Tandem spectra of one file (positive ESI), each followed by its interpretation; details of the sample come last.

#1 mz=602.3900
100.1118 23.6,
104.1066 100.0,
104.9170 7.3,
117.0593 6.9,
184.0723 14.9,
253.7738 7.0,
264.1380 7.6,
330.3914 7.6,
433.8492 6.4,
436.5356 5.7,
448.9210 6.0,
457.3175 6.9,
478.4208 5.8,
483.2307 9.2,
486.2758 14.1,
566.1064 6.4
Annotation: Low-mass fragments fit 104.1066 C5H14NO+, 100.1118 C6H14N+. No formula scored well. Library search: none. It comes off at 801 s.

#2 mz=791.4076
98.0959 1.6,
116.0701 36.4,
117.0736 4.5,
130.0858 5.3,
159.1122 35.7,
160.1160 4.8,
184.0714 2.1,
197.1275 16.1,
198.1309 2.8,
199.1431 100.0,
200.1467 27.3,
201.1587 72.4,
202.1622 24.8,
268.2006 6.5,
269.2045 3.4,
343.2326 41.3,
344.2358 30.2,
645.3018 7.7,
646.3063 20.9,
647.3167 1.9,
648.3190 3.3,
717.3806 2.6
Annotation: Low-mass fragments fit 159.1122 C7H15N2O2+, 130.0858 C6H12NO2+, 116.0701 C5H10NO2+. No formula scored well. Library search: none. It comes off at 809 s.

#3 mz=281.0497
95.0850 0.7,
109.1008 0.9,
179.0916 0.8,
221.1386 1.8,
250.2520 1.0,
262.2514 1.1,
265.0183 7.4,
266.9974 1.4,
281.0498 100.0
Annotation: No formula scored well. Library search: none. It comes off at 810 s.

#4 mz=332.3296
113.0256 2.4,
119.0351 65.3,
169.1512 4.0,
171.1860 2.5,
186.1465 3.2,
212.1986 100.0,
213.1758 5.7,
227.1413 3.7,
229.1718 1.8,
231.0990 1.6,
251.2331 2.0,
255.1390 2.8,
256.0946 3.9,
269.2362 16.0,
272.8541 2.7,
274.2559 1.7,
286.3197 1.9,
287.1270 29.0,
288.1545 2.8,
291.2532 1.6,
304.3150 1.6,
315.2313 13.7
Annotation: Composition C23H42N+; not identified further. A better scan would help confirm this. Some main peaks are unassigned, so the spectrum may be mixed. It comes off at 815 s.

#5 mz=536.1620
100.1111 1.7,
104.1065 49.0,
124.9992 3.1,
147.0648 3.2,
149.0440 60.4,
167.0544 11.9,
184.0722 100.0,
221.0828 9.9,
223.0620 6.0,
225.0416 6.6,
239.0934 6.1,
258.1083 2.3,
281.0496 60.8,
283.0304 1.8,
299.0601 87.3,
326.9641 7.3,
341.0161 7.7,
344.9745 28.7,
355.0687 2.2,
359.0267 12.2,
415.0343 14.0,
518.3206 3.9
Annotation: Low-mass fragments fit 149.0440 C5H9O5+, 104.1065 C5H14NO+. No formula scored well. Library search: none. It comes off at 829 s.

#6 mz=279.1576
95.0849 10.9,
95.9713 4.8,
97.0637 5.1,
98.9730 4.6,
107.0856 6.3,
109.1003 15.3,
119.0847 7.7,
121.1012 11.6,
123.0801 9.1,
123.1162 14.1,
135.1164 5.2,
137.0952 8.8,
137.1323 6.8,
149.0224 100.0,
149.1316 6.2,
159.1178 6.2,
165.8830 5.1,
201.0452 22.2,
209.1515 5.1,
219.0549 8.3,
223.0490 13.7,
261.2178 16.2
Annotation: Likely formula C16H22O4 ([M+H]+, ion C16H23O4+). Class: Benzene and substituted derivatives. Confidence 0.97. It comes off at 844 s.
Ranked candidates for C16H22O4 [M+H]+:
  Dibutyl phthalate, CCCCOC(=O)c1ccccc1C(=O)OCCCC (0.30)
  Diisobutyl phthalate, CC(C)COC(=O)c1ccccc1C(=O)OCC(C)C (0.07)
  something else (0.63)

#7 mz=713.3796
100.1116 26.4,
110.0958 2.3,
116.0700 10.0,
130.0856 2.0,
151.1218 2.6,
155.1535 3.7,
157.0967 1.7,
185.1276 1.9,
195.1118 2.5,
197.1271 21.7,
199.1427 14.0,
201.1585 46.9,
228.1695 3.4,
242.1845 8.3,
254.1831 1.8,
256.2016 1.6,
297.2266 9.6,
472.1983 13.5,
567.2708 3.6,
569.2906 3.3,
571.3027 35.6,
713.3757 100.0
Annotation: Low-mass fragments fit 155.1535 C9H19N2+, 151.1218 C9H15N2+, 116.0700 C5H10NO2+, 100.1116 C6H14N+. No formula scored well. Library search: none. It comes off at 853 s.

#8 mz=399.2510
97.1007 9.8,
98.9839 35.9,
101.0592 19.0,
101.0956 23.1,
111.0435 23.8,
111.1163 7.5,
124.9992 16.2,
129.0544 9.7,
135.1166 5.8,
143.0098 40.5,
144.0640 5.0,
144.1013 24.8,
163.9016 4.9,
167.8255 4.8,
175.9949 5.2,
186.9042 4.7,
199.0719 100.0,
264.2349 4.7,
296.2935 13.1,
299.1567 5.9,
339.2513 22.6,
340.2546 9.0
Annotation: Low-mass fragments fit 144.1013 C7H14NO2+, 135.1166 C10H15+, 129.0544 C6H9O3+, 111.1163 C8H15+, 111.0435 C6H7O2+, 101.0956 C6H13O+, 101.0592 C5H9O2+, 97.1007 C7H13+. No formula scored well. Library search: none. It comes off at 855 s.

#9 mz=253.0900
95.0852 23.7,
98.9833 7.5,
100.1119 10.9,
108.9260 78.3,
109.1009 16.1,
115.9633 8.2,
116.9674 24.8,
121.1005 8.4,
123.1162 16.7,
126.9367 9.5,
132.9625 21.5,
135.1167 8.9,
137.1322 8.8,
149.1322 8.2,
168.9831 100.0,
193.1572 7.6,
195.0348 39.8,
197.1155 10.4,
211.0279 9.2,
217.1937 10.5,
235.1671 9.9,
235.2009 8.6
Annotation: Low-mass fragments fit 149.1322 C11H17+, 135.1167 C10H15+, 123.1162 C9H15+, 121.1005 C9H13+, 109.1009 C8H13+, 95.0852 C7H11+. No formula scored well. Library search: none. It comes off at 863 s.

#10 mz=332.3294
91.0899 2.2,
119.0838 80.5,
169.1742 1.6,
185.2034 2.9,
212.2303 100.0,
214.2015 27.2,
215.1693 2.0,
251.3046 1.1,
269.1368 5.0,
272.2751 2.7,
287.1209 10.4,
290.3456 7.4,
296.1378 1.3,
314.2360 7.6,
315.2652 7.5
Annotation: Tentative composition C23H42N+. Some main peaks are unassigned, so the spectrum may be mixed. It comes off at 879 s.

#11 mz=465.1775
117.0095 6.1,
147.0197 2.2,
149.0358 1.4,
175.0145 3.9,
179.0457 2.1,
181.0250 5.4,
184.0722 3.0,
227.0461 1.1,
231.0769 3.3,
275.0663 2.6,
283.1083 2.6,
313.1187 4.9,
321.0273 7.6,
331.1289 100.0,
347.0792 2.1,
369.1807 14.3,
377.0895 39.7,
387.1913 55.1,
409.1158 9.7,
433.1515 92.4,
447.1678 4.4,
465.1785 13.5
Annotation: Neutral losses: CH4O to 433.1515. Ranked ion formulas (unconfirmed): C20H35O8P2+, score 0.66. The first would be C20H34O8P2 as [M+H]+. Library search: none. It comes off at 881 s.

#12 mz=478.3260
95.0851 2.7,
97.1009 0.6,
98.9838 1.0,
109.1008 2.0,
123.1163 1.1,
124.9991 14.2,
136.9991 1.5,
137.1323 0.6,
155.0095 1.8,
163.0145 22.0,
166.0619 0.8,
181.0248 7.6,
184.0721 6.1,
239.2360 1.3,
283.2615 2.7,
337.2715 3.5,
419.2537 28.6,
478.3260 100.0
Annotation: Neutral losses: C3H9N to 419.2537. Likely the lipid LPC O-16:2 (C24H48NO6P, [M+H]+). Confidence 0.71. It comes off at 900 s.

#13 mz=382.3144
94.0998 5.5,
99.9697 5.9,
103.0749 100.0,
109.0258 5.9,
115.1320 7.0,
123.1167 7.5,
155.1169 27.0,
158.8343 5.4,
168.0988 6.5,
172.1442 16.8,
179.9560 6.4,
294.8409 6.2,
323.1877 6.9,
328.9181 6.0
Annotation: Low-mass fragments fit 123.1167 C9H15+, 103.0749 C5H11O2+. No formula scored well. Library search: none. It comes off at 905 s.

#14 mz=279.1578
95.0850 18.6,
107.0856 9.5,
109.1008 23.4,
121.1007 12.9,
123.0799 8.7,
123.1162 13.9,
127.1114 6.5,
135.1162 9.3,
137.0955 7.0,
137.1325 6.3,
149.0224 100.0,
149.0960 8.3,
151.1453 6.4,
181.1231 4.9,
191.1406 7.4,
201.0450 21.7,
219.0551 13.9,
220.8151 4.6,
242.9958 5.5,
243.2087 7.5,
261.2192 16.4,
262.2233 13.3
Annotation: Likely formula C16H22O4 ([M+H]+, ion C16H23O4+). Class: Benzene and substituted derivatives. Confidence 0.98. It comes off at 910 s.
Ranked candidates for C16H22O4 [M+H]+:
  Dibutyl phthalate, CCCCOC(=O)c1ccccc1C(=O)OCCCC (0.30)
  Diisobutyl phthalate, CC(C)COC(=O)c1ccccc1C(=O)OCC(C)C (0.07)
  something else (0.63)

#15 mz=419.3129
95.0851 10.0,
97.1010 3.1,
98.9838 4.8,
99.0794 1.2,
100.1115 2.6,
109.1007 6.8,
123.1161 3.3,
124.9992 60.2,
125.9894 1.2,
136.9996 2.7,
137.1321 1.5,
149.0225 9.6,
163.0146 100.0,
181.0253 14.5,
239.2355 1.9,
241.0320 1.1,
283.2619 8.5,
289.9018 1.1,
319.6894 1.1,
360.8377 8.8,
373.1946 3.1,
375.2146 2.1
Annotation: Tentative composition C26H43O4+. This spectrum alone may not be enough to confirm it. Some main peaks are unassigned, so the spectrum may be mixed. It comes off at 944 s.

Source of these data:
Sample origin: Mus musculus
MS platform: LTQ Orbitrap Velos
Time: 2 days
Material: lung
Method: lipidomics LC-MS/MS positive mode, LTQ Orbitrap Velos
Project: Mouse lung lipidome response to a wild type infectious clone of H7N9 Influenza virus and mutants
